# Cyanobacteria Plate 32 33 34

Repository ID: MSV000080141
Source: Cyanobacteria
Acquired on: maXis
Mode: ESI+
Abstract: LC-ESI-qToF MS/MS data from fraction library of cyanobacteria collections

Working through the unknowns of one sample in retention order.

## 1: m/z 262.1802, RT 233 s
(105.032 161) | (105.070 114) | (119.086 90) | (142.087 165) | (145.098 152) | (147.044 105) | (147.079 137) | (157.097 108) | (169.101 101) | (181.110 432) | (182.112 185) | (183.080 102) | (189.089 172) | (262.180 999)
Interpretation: Likely formula C16H23NO2 ([M+H]+, ion C16H24NO2+).

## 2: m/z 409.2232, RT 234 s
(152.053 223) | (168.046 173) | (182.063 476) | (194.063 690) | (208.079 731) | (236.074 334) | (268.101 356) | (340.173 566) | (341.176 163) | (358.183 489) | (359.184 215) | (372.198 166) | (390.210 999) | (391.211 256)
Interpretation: Unknown.

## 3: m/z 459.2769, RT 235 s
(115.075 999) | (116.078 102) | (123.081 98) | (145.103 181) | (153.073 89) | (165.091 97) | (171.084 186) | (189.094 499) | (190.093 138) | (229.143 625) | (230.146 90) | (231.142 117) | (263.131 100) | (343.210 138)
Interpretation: Low-mass fragments fit 123.081 C8H11O+.

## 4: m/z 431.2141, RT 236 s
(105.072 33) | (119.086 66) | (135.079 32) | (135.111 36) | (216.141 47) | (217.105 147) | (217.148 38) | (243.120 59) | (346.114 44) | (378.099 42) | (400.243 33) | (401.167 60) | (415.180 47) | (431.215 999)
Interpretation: Best ion formula, uncertain: C18H31N4O8+. This spectrum alone may not be enough to confirm it. (p = 0.62).
Assigned peaks: 119.086 C9H11+ | 243.120 C7H19N2O7+ | 401.167 C16H25N4O8+ loss of C2H6 | 415.180 C17H27N4O8+ loss of CH4 | 431.215 precursor

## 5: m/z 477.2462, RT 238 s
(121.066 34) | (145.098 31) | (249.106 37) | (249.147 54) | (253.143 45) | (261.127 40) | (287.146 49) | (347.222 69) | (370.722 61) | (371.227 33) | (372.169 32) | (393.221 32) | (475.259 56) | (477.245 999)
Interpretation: Best ion formula, uncertain: C24H38NaO8+.

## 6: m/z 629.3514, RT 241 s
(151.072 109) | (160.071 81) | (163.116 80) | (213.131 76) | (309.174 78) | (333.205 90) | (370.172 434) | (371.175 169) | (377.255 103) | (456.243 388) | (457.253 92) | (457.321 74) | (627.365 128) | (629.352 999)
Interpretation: Best ion formula, uncertain: C33H49N4O8+. This scan alone may not settle the call. (p = 0.55).
Assigned peaks: 151.072 C4H11N2O4+ | 160.071 C5H10N3O3+ | 309.174 C20H23NO2+• | 370.172 C17H26N2O7+• | 457.253 C22H37N2O8+ | 629.352 precursor

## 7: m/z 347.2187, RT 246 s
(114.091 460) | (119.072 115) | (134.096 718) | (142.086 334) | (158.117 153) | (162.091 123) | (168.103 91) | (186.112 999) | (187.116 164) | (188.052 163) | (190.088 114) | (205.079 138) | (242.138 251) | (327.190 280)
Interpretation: Low-mass fragments fit 168.103 C9H14NO2+, 134.096 C9H12N+. Ranked ion formulas (unconfirmed): C16H31N2O6+ 0.20.

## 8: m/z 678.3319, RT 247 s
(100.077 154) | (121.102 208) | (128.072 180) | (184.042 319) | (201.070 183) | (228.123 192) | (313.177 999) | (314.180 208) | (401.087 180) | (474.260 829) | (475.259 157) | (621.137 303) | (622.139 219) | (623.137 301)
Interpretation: Low-mass fragments fit 121.102 C9H13+.
